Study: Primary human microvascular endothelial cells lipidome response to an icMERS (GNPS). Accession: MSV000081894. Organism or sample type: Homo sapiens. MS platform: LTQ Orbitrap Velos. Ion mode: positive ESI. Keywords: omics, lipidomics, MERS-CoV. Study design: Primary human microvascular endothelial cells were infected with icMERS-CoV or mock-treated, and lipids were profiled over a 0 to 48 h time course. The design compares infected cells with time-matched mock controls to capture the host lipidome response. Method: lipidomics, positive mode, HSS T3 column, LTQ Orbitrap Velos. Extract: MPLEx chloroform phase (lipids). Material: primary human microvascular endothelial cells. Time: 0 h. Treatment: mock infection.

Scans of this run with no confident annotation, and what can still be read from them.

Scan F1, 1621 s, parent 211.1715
above 25% of base peak: 175.1485 [C13H19+ (loss of 2 H2O)] 211.1705 [C13H23O2+ precursor]
5-25%: 95.0852 [C7H11+ (loss of C6H12O2)] 109.1012 [C8H13+ (loss of C5H10O2)] 134.9725 147.1173 [C11H15+ (loss of C2H8O2)] 151.1122 [C10H15O+ (loss of C3H8O)] 193.1229 193.1594 [C13H21O+ (loss of H2O)] 193.9862
Interpretation: Ion formula probably C13H23O2+. (p = 0.90)

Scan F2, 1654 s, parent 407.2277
above 25% of base peak: 111.1169 [C8H15+] 123.1170 [C9H15+] 136.9729 [C3H5O2S2+] 182.9783 [C4H7O4S2+]
5-25%: 109.1013 [C8H13+] 137.1328 [C10H17+] 151.1482 [C11H19+] 164.9679 [C4H5O3S2+] 295.1035 [C12H23O4S2+ (loss of C8H16)] 389.3435
Interpretation: Ion C20H39O4S2+, likely [M+H]+ of C20H38O4S2; structure open. (p = 0.75)

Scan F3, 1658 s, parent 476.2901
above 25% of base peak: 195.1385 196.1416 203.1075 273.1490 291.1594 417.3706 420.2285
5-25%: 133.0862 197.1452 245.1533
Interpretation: Neutral losses: C4H8 to 420.2285. By mass alone: 133.0862 C6H13O3+. Commonly read as 133.0862 (polyethylene glycol unit), though other structures fit.

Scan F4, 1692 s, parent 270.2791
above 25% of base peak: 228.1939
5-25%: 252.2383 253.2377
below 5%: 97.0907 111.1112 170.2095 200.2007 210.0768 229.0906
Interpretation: Ion formula probably C17H36NO+. Some main peaks are unassigned, so the spectrum may be mixed.

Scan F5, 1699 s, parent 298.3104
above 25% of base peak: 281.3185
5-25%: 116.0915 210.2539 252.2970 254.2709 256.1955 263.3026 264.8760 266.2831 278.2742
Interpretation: Ion formula probably C19H40NO+.

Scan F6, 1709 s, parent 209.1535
above 25% of base peak: 209.1540 [C13H21O2+ precursor]
5-25%: 95.0854 [C7H11+ (loss of C6H10O2)] 100.1119 107.0855 [C8H11+ (loss of C5H10O2)] 149.0234 149.1327 [C11H17+ (loss of C2H4O2)] 163.1484 [C12H19+ (loss of CH2O2)] 173.1326 [C13H17+ (loss of 2 H2O)] 182.1904 191.1434 [C13H19O+ (loss of H2O)]
Interpretation: Ion C13H21O2+, likely [M+H]+ of C13H20O2; structure open. (p = 0.75)

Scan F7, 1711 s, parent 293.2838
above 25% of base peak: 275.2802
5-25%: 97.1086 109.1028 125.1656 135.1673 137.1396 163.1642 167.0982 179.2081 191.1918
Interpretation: Composition C20H37O+; not identified further. This scan alone may not settle the call. Some main peaks are unassigned, so the spectrum may be mixed.

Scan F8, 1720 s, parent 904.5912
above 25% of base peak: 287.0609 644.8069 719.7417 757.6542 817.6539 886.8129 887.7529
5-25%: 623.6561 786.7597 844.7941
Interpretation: Ion formula probably C47H87NO13P+. Some main peaks are unassigned, so the spectrum may be mixed.

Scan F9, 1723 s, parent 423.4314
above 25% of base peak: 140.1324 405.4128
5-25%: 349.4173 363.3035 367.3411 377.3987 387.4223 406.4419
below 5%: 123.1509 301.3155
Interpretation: Ion formula probably C27H55N2O+. This scan alone may not settle the call. Some main peaks are unassigned, so the spectrum may be mixed.

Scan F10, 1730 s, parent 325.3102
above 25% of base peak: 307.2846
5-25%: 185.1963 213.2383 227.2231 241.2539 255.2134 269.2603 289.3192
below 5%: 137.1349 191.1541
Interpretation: Composition C21H41O2+; not identified further. This scan alone may not settle the call. Some main peaks are unassigned, so the spectrum may be mixed.

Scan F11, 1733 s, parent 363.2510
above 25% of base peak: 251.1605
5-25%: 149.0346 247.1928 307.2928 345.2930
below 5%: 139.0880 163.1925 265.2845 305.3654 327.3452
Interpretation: Composition C20H36NaO4+; not identified further. This scan alone may not settle the call.

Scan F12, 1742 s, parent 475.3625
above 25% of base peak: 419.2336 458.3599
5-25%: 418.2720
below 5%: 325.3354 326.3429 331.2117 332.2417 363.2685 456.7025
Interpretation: Candidate ion formulas, none certain: C26H51O7+ (44% of fragment height).

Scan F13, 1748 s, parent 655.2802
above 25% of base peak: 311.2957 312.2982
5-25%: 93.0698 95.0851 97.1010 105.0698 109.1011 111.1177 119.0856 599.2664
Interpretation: By mass alone: 119.0856 C9H11+, 109.1011 C8H13+, 105.0698 C8H9+, 97.1010 C7H13+, 95.0851 C7H11+, 93.0698 C7H9+.

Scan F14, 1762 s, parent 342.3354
above 25% of base peak: 282.3157 [C19H40N+ (loss of C2H4O2)] 300.3265 [C19H42NO+ (loss of C2H2O)] 314.3420 [C20H44NO+ (loss of CO)] 324.3268 [C21H42NO+ (loss of H2O)]
5-25%: 95.0853 [C7H11+] 97.1011 [C7H13+] 109.1012 [C8H13+] 286.2827 298.3117 [C19H40NO+ (loss of C2H4O)] 312.3260 [C20H42NO+ (loss of CH2O)]
Interpretation: Ion formula probably C21H44NO2+. (p = 0.51)

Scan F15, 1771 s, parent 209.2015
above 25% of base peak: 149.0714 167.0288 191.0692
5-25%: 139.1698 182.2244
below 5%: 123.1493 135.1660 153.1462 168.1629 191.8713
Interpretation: Composition C13H25N2+; not identified further. This scan alone may not settle the call. Some main peaks are unassigned, so the spectrum may be mixed.

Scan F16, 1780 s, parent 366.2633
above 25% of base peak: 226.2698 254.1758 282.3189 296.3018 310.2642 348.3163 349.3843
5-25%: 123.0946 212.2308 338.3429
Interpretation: Ion formula probably C21H36NO4+. Some main peaks are unassigned, so the spectrum may be mixed.

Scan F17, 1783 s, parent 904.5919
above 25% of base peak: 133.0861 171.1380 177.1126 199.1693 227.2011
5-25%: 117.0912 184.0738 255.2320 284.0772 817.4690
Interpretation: By mass alone: 171.1380 C10H19O2+, 133.0861 C6H13O3+, 117.0912 C6H13O2+. Commonly read as 133.0861 (polyethylene glycol unit), though other structures fit.

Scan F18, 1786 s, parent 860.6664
above 25% of base peak: 133.0861 [C6H13O3+] 177.1124 [C8H17O4+] 207.9985
5-25%: 97.1010 [C7H13+] 117.0910 [C6H13O2+] 131.0709 [C6H11O3+] 184.0737 227.2005 [C14H27O2+] 653.5483 675.5300
Interpretation: Tentatively CCCCCCCCCCCCCCCCCCOCCOCCOCCOCCOCCOCCOCCOCCOCCOCCOCCOCCOCCO or a related isomer (C44H90O14, [M+NH4]+). Class: Organooxygen compounds. (p = 0.50).
Chance of each structure for C44H90O14 [M+NH4]+: CCCCCCCCCCCCCCCCCCOCCOCCOCCOCCOCCOCCOCCOCCOCCOCCOCCOCCOCCO: 50%; other: 50%

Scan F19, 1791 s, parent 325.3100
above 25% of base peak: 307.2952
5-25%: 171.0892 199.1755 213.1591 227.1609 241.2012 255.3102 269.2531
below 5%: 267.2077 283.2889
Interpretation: Composition C21H41O2+; not identified further. This scan alone may not settle the call.

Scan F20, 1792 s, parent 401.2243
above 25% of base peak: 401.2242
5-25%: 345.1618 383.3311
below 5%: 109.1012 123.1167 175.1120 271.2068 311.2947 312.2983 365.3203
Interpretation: Neutral losses: C4H8 to 345.1618. By mass alone: 109.1012 C8H13+.

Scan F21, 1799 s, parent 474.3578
above 25% of base peak: 195.1382 [C12H19O2+] 196.1417
5-25%: 109.1012 [C8H13+] 151.1484 [C11H19+] 325.3109 [C21H41O2+ (loss of C8H7NO2)] 363.1616 419.1892 419.2302
below 5%: 326.3141 363.1987
Interpretation: Ion formula probably C29H48NO4+. This scan alone may not settle the call. (p = 0.77)

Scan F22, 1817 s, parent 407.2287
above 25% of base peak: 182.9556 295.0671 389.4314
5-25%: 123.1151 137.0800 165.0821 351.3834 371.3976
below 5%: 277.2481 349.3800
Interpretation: Ion formula probably C20H39O4S2+. This scan alone may not settle the call. Some main peaks are unassigned, so the spectrum may be mixed.

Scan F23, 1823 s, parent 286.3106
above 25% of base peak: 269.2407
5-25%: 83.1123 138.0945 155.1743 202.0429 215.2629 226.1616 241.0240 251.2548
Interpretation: Ion formula probably C18H40NO+.

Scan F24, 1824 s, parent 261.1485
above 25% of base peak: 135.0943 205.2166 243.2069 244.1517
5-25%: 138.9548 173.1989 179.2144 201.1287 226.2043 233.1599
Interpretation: Ion formula probably C16H21O3+. This scan alone may not settle the call. Some main peaks are unassigned, so the spectrum may be mixed.

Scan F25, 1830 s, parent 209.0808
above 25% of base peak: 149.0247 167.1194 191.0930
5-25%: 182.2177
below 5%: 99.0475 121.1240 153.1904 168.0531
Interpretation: Composition C11H13O4+; not identified further. This scan alone may not settle the call. Some main peaks are unassigned, so the spectrum may be mixed.

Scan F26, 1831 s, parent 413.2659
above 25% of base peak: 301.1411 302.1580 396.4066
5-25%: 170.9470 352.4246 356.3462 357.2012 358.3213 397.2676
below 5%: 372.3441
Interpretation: Ion formula probably C24H38NaO4+.

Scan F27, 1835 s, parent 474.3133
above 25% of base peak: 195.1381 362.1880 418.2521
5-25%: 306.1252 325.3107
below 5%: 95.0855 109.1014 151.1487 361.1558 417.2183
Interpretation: Neutral losses: C4H8 to 418.2521. Candidate ion formulas, none certain: C28H45NO3P+ (93% of fragment height).

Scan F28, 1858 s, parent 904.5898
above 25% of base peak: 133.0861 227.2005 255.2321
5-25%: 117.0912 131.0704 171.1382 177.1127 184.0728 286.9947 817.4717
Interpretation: By mass alone: 171.1382 C10H19O2+, 133.0861 C6H13O3+, 131.0704 C6H11O3+, 117.0912 C6H13O2+. Commonly read as 133.0861 (polyethylene glycol unit), though other structures fit.

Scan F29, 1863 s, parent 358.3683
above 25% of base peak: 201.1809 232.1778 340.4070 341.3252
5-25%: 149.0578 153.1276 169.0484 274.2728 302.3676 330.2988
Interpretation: Ion formula probably C22H48NO2+.

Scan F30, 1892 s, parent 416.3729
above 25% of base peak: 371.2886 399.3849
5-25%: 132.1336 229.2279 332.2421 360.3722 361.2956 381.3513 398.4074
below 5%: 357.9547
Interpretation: Composition C24H50NO4+; not identified further. This scan alone may not settle the call. Some main peaks are unassigned, so the spectrum may be mixed.
